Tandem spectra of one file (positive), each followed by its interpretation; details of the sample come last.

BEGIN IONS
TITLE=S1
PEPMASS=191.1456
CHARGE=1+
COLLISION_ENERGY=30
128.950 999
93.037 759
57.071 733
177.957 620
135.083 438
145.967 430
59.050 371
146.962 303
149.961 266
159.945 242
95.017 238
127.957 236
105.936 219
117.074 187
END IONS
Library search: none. No confident formula. Mass differences fit C4H8 to 135.083. Retention time: 1749 s.

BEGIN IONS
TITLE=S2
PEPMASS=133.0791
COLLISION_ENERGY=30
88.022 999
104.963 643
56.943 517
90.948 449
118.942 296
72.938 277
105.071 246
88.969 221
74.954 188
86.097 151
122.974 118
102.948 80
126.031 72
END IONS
Best ion formula, uncertain: C5H13N2S+. Much of the strong signal is not assigned to this ion. Retention time: 1749 s.

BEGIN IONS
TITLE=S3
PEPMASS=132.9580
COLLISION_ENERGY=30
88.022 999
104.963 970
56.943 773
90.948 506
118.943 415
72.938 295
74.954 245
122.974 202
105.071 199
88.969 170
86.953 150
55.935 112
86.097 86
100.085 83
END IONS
Reads as inorganic or metal-containing ion. (p = 0.80) The spectrum may be mixed. Retention time: 1749 s.

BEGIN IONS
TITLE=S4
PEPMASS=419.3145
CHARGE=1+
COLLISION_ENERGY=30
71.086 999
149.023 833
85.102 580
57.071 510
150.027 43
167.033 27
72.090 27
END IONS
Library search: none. No confident formula. Fragments with one fitting formula: 85.102 C6H13+, 71.086 C5H11+. Retention time: 1750 s.

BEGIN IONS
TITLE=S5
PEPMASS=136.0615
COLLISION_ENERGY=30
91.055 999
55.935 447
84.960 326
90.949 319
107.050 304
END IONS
Best ion formula, uncertain: C5H6N5+. May be an in-source fragment. Retention time: 1750 s.

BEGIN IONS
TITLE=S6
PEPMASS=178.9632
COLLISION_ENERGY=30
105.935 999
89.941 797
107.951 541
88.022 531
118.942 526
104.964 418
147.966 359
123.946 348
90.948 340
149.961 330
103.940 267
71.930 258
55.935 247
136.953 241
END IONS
Reads as inorganic or metal-containing ion. (p = 0.80). Retention time: 1750 s.

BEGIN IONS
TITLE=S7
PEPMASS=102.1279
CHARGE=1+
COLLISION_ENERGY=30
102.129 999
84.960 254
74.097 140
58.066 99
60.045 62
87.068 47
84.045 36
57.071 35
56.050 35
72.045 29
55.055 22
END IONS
Best ion formula, uncertain: C6H16N+. Retention time: 1750 s.

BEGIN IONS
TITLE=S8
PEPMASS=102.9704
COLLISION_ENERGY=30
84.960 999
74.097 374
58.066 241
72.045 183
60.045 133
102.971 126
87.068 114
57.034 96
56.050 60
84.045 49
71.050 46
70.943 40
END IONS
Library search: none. No confident formula. Mass differences fit H2O to 84.960. Retention time: 1751 s.

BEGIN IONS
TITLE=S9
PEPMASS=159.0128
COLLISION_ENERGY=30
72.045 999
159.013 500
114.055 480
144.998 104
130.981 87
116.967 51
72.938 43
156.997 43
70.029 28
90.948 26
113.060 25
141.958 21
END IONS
Reads as inorganic or metal-containing ion. A better scan would help confirm this. (p = 0.78). Retention time: 1751 s.

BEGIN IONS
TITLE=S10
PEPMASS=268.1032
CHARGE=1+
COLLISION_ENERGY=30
136.062 999 C5H6N5+
95.086 47 C7H11+
268.106 39 C10H14N5O4+ precursor
81.071 35
83.086 30
253.880 28
69.071 26
97.102 24
END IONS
[M+H]+ of C10H13N5O4; best candidate, uncertain: Adenosine, Nc1ncnc2c1ncn2C1OC(CO)C(O)C1O. Likely class: Purine nucleosides. (p = 0.54). Retention time: 1751 s.
Possible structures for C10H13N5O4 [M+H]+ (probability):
- Adenosine, Nc1ncnc2c1ncn2C1OC(CO)C(O)C1O 54%
- none of these 46%

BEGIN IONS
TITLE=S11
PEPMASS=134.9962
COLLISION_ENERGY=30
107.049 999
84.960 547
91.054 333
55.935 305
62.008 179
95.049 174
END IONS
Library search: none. No confident formula. Retention time: 1751 s.

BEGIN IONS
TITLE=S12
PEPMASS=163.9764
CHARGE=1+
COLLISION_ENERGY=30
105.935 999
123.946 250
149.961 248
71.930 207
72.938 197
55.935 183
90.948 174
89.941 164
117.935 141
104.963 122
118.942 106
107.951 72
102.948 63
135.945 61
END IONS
Reads as inorganic or metal-containing ion. (p = 0.80). Retention time: 1752 s.

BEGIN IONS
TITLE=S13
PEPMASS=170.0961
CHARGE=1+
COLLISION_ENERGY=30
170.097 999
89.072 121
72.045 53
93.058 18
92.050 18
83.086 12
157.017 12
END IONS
Ion formula C12H12N+; adduct and structure open. Retention time: 1752 s.

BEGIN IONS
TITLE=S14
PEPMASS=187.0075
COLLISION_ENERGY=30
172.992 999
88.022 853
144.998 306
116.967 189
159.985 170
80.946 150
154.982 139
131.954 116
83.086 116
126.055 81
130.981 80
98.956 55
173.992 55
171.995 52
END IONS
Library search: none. No confident formula. Mass differences fit C2H2O to 144.998. The spectrum may be mixed. Retention time: 1752 s.

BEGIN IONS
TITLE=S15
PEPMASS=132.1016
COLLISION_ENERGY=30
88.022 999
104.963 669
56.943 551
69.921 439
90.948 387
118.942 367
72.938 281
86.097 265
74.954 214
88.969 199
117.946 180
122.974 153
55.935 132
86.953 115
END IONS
Ion formula C6H14NO2+; adduct and structure open. Much of the strong signal is not assigned to this ion. Retention time: 1752 s.

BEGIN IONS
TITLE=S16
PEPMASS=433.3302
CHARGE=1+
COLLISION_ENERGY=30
71.086 999 C5H11+
149.023 739 C8H5O3+
85.102 629 C6H13+
57.071 527 C4H9+
388.138 60
END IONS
C27H45O4+; most likely C27H44O4 as [M+H]+. No structure assigned. Likely class: Benzene and substituted derivatives. (p = 0.92). Retention time: 1753 s.
Possible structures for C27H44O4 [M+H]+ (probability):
- CC(C)CCCCCCCOC(=O)c1ccccc1C(=O)OCCCCCCC(C)C 14%
- 2-O-decyl 1-O-nonyl benzene-1,2-dicarboxylate, CCCCCCCCCCOC(=O)c1ccccc1C(=O)OCCCCCCCCC 9%
- none of these 77%

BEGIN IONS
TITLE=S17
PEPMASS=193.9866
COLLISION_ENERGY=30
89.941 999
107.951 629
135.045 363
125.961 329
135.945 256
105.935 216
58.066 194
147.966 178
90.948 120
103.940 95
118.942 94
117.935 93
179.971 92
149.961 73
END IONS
Reads as inorganic or metal-containing ion. (p = 0.80). Retention time: 1753 s.

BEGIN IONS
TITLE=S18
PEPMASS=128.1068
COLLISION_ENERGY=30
82.066 999 C5H8N+ (loss of C2H6O)
83.086 944 C6H11+ (loss of CH3NO)
57.034 293 C3H5O+ (loss of C4H9N)
71.050 289 C4H7O+ (loss of C3H7N)
END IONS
C7H14NO+; most likely C7H13NO as [M+H]+. No structure assigned. (p = 0.84). Retention time: 1753 s.
Possible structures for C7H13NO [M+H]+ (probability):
- Cyclohexanecarboxamide, NC(=O)C1CCCCC1 30%
- N-Cyclohexylformamide, O=CNC1CCCCC1 15%
- 5-oxa-9-azaspiro[3.5]nonane, C1CNC2(CCC2)OC1 3%
- none of these 52%

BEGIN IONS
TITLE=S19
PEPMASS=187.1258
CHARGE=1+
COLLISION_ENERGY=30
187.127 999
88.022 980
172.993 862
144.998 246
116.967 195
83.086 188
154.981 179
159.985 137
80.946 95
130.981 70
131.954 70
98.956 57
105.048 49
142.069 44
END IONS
C9H19N2S+; most likely C9H18N2S as [M+H]+. No structure assigned. Retention time: 1755 s.

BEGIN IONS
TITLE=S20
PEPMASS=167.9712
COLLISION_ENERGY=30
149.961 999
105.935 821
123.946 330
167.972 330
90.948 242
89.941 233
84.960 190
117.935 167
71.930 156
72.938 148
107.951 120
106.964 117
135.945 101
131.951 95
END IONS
Reads as inorganic or metal-containing ion. (p = 0.80). Retention time: 1755 s.

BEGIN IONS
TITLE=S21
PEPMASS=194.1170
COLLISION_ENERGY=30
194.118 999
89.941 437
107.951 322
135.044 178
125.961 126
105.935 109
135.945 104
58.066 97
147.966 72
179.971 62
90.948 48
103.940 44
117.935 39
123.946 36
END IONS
Best ion formula, uncertain: C11H16NO2+. The spectrum may be mixed. Retention time: 1756 s.

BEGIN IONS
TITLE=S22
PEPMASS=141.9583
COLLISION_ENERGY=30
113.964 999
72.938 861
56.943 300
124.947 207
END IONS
Reads as inorganic or metal-containing ion. (p = 0.65). Retention time: 1756 s.

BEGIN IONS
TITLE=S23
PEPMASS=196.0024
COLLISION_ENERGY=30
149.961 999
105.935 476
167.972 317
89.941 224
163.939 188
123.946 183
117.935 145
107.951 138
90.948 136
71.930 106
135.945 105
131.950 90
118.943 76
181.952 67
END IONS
Reads as inorganic or metal-containing ion. (p = 0.80). Retention time: 1758 s.

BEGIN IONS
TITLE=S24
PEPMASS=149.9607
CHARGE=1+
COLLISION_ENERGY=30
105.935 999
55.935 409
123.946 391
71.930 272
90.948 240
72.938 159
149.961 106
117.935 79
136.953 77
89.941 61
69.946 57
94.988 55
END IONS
Reads as inorganic or metal-containing ion. (p = 0.80). Retention time: 1758 s.

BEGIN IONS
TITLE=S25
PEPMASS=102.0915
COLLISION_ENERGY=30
84.960 999
74.097 708 C4H12N+ (loss of CO)
58.066 378 C3H8N+ (loss of C2H4O)
60.045 228 C2H6NO+ (loss of C3H6)
87.068 202
56.050 178 C3H6N+ (loss of C2H6O)
72.045 149 C3H6NO+ (loss of C2H6)
57.071 127 C4H9+ (loss of CH3NO)
55.055 127 C4H7+ (loss of CH5NO)
84.045 119
71.913 86
71.050 65 C4H7O+ (loss of CH5N)
END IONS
Best ion formula, uncertain: C5H12NO+. (p = 0.84). Retention time: 1758 s.

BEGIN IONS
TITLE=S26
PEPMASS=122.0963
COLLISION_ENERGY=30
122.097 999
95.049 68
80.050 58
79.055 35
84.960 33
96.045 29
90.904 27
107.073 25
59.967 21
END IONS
Best ion formula, uncertain: C8H12N+. Retention time: 1759 s.

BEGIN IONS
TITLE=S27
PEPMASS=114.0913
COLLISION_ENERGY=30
114.092 999 C6H12NO+ precursor
72.938 88
82.030 79
86.061 62 C4H8NO+ (loss of C2H4)
96.082 62 C6H10N+ (loss of H2O)
69.071 61 C5H9+ (loss of CH3NO)
90.948 57
68.050 54 C4H6N+ (loss of C2H6O)
97.065 51 C6H9O+ (loss of NH3)
67.055 45 C5H7+ (loss of CH5NO)
55.055 45 C4H7+ (loss of C2H5NO)
53.015 35
END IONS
Ion formula C6H12NO+; adduct and structure open. (p = 1.00). Retention time: 1759 s.

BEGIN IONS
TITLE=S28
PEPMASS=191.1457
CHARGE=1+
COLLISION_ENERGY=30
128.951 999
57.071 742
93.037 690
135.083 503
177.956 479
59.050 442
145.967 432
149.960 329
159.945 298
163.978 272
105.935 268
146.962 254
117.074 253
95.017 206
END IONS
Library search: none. No confident formula. Mass differences fit C4H8 to 135.083. Retention time: 1760 s.

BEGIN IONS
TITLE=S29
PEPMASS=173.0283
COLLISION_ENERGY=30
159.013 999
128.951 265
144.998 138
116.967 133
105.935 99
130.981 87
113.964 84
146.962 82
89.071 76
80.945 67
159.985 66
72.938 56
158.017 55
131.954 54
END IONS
Reads as inorganic or metal-containing ion. (p = 0.80). Retention time: 1760 s.

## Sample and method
Organism: Homo sapiens
Acquired on: Agilent 6545 QTOF
Material: breast cancer cells
Strain: MDA-MB-231
Genotype: control (empty vector)
Extract: 80% methanol
This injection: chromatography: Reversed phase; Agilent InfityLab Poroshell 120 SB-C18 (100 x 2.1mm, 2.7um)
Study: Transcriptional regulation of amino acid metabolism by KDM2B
